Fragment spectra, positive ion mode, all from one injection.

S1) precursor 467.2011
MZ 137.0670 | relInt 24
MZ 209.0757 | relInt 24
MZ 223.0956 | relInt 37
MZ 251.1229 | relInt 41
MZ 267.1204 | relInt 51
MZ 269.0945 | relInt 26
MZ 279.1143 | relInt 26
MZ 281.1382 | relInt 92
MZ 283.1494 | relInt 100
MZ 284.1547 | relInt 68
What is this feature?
Best ion formula, uncertain: C25H32NaO7+. This ion alone may not settle the call. RT = 2.9 min

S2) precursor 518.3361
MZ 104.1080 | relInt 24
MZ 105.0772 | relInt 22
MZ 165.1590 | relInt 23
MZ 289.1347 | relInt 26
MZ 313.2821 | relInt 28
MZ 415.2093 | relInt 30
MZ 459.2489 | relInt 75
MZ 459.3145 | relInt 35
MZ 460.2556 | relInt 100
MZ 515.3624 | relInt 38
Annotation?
Best ion formula, uncertain: C23H52NO9S+. The call may need more than this one scan. RT = 5.6 min

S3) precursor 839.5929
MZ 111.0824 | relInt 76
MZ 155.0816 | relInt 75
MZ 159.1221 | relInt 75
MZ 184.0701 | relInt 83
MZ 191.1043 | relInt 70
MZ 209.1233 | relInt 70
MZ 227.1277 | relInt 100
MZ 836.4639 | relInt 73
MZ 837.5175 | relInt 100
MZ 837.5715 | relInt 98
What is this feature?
Fragments: 227.1277 C12H19O4+, 155.0816 C7H11N2O2+. Best ion formula, uncertain: C46H84N2O9P+. RT = 6.1 min

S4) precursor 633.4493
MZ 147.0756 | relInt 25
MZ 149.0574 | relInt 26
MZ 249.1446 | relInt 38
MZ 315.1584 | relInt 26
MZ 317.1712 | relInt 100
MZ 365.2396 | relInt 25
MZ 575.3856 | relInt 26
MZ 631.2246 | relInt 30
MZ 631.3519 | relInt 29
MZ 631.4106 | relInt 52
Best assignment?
Best ion formula, uncertain: C34H66O8P+. This ion alone may not settle the call. RT = 6.5 min

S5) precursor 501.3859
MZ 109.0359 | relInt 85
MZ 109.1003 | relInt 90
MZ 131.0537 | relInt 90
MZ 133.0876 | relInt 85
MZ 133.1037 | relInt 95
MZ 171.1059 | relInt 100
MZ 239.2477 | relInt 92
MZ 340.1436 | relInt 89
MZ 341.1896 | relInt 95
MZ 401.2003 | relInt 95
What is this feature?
Best ion formula, uncertain: C32H51O4+. What was isolated is the M+2 isotope of that ion. RT = 6.9 min

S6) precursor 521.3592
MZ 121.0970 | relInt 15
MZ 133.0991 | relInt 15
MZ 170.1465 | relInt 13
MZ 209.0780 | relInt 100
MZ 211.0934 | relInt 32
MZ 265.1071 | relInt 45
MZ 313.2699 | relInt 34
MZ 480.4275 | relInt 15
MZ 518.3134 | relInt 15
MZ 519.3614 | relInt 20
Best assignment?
Best ion formula, uncertain: C32H50NaO4+. This ion alone may not settle the call. RT = 7.2 min

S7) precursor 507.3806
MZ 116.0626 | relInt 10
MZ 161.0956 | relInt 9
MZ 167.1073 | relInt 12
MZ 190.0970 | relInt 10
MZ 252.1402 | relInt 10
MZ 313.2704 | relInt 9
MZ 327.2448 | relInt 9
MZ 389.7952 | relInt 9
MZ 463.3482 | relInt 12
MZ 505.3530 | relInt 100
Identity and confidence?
Best ion formula, uncertain: C27H56O6P+. This ion alone may not settle the call. Some main peaks are unassigned, so the spectrum may be mixed. RT = 7.6 min

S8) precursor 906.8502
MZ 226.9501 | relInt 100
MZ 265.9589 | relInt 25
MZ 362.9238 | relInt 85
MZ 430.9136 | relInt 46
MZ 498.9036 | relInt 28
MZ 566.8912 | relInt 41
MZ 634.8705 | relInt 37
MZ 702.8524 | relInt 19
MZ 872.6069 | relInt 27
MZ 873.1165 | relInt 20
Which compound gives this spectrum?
Best ion formula, uncertain: C57H112NO6+. Some main peaks are unassigned, so the spectrum may be mixed. RT = 9.5 min

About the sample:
Source given for the study: LapTop
Acquired on: maXis
Study design: 47 runs from 96-well plate positions, measured on a maXis instrument.
Dataset: LapTop v2
Accession: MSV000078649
